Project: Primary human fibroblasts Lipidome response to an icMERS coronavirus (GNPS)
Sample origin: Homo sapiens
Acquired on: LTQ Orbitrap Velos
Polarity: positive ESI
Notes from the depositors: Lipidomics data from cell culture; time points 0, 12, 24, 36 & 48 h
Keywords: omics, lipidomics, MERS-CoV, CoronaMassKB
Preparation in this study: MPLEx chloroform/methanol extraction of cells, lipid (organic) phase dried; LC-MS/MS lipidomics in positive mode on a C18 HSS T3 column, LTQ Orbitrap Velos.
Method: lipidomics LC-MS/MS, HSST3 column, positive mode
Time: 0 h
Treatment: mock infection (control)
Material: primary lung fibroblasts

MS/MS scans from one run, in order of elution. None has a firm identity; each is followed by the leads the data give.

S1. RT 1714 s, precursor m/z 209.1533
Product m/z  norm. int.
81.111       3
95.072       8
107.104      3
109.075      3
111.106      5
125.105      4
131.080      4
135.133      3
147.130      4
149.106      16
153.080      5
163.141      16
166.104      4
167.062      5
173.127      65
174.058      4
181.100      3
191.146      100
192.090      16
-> Ion formula probably C13H21O2+. Much of the strong signal is not assigned to this ion.

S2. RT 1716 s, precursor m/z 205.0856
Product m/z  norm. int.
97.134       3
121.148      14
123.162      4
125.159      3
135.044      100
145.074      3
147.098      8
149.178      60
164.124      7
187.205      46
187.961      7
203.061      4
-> Likely formula C12H12O3 ([M+H]+, ion C12H13O3+). Much of the strong signal is not assigned to this ion.

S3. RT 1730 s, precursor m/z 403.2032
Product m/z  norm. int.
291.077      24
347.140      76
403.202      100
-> Ion formula probably C23H32O4P+.
Peaks:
- m/z 291.077 C15H16O4P+ loss of C8H16
- m/z 347.140 C19H24O4P+ loss of C4H8
- m/z 403.202 C23H32O4P+ (precursor)
Candidates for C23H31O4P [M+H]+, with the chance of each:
- Cc1cc2c(c(C(C)(C)C)c1)OP(=O)(O)Oc1c(cc(C)cc1C(C)(C)C)C2, p=16%
- something else, p=84%

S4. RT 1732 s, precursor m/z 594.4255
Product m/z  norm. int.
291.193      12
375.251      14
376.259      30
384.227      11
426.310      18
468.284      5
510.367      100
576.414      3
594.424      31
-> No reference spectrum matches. Candidate ion formulas, none certain: C34H61NO5P+ (100% of fragment height); C36H56N3O4+ (100% of fragment height).

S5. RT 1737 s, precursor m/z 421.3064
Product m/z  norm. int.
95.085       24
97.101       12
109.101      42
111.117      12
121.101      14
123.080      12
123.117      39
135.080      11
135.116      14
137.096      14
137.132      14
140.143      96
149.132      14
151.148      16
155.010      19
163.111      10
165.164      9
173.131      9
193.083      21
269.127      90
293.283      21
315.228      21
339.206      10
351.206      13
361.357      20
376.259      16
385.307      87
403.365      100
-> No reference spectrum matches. Formula: undetermined. Fragments with one fitting formula: 165.164 C12H21+, 151.148 C11H19+, 149.132 C11H17+, 140.143 C9H18N+, 137.132 C10H17+, 135.116 C10H15+, 123.117 C9H15+, 121.101 C9H13+, 111.117 C8H15+, 109.101 C8H13+, 97.101 C7H13+, 95.085 C7H11+.

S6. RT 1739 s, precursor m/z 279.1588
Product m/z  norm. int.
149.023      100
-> Tentatively Dibutyl phthalate, CCCCOC(=O)c1ccccc1C(=O)OCCCC or a related isomer (C16H22O4, [M+H]+).
Peaks:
- m/z 149.023 C8H5O3+ loss of C8H18O
Candidates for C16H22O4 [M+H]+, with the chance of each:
- Dibutyl phthalate, CCCCOC(=O)c1ccccc1C(=O)OCCCC, p=52%
- Diisobutyl phthalate, CC(C)COC(=O)c1ccccc1C(=O)OCC(C)C, p=7%
- MEHP, CCCCC(CC)COC(=O)c1ccccc1C(=O)O, p=5%
- something else, p=36%

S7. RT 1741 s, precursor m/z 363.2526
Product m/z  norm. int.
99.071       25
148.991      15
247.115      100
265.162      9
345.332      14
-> Ion formula C22H35O4+; adduct and structure open. This scan alone may not settle the call. Much of the strong signal is not assigned to this ion.

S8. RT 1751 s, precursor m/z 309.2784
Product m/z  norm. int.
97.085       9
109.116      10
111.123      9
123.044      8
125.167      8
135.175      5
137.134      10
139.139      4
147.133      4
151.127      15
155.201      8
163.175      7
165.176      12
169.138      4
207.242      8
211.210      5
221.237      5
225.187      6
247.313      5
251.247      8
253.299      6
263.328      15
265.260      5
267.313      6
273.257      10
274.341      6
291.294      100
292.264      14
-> Ion formula probably C20H37O2+.
